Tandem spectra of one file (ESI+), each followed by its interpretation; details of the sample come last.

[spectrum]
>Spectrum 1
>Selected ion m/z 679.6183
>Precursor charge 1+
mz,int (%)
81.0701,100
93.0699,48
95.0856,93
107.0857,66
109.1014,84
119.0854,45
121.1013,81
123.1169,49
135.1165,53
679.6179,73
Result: Candidate ion formulas, none certain: C50H79+ (100% of fragment height). Top candidate: [M+H]+ of C50H78. If C50H79+: fragment formulas: 135.1165 C10H15+, 123.1169 C9H15+, 121.1013 C9H13+, 119.0854 C9H11+, 109.1014 C8H13+, 107.0857 C8H11+, 95.0856 C7H11+, 93.0699 C7H9+, 81.0701 C6H9+. Observed at 422 s.

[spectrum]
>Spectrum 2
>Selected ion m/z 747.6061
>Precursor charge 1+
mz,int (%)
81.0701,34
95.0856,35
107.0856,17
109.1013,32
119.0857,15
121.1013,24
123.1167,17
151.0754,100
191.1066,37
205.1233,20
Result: Candidate ion formulas, none certain: C53H79O2+ (92% of fragment height). Low-mass fragments fit 123.1167 C9H15+, 121.1013 C9H13+, 119.0857 C9H11+, 109.1013 C8H13+, 107.0856 C8H11+, 95.0856 C7H11+, 81.0701 C6H9+. Observed at 425 s.

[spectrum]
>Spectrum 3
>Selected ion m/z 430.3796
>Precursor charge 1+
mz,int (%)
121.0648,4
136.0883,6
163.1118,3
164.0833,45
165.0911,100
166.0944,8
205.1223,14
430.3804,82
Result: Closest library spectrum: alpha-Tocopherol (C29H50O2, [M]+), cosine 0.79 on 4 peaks; too weak to name it. Observed at 425 s.

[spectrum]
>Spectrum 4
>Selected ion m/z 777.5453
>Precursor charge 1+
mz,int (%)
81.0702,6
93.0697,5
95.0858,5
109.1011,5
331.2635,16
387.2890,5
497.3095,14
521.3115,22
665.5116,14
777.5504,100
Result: Low-mass fragments fit 109.1011 C8H13+, 95.0858 C7H11+, 93.0697 C7H9+, 81.0702 C6H9+. Observed at 427 s.

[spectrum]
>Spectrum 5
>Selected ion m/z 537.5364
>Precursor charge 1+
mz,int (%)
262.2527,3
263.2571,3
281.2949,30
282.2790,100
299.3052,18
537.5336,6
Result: [M+H]+ of C34H68N2O2; probably N-[2-(hexadecanoylamino)ethyl]hexadecanamide, CCCCCCCCCCCCCCCC(=O)NCCNC(=O)CCCCCCCCCCCCCCC or a near isomer. Likely class: Fatty Acyls. Estimated probability 0.73. Observed at 431 s.
Structure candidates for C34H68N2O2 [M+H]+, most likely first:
N-[2-(hexadecanoylamino)ethyl]hexadecanamide, CCCCCCCCCCCCCCCC(=O)NCCNC(=O)CCCCCCCCCCCCCCC 0.73
2-hexyl-N-[2-(2-hexyldecanoylamino)ethyl]decanamide, CCCCCCCCC(CCCCCC)C(=O)NCCNC(=O)C(CCCCCC)CCCCCCCC 0.04
none of these 0.23
Fragment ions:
281.2949 C18H37N2+
282.2790 C18H36NO+
299.3052 C18H39N2O+
537.5336 C34H69N2O2+ (precursor)

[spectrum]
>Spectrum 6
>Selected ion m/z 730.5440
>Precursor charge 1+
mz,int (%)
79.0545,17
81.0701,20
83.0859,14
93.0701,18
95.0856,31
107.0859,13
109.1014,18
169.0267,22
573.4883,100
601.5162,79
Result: Candidate ion formulas, none certain: C38H77NNaO10+ (93% of fragment height). Low-mass fragments fit 109.1014 C8H13+, 107.0859 C8H11+, 95.0856 C7H11+, 93.0701 C7H9+, 83.0859 C6H11+, 81.0701 C6H9+, 79.0545 C6H7+. Observed at 437 s.

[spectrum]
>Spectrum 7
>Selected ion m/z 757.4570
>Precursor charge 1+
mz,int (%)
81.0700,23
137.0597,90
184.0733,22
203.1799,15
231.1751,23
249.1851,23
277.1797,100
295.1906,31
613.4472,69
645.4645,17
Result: Low-mass fragments fit 81.0700 C6H9+. Observed at 437 s.

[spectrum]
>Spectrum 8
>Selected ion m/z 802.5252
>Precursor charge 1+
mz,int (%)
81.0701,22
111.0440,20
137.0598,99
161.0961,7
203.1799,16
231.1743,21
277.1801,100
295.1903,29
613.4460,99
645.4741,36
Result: Low-mass fragments fit 111.0440 C6H7O2+, 81.0701 C6H9+. Observed at 438 s.

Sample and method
Organism or sample type: Cucumis melo
Acquired on: Q Exactive
Study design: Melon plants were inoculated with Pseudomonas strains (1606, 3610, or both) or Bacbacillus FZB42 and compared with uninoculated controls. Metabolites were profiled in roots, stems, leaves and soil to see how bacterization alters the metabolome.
Sample: treatment: Pseudomonas 1606 and 3610 together; material: leaf 6
Data set: bacterized plants
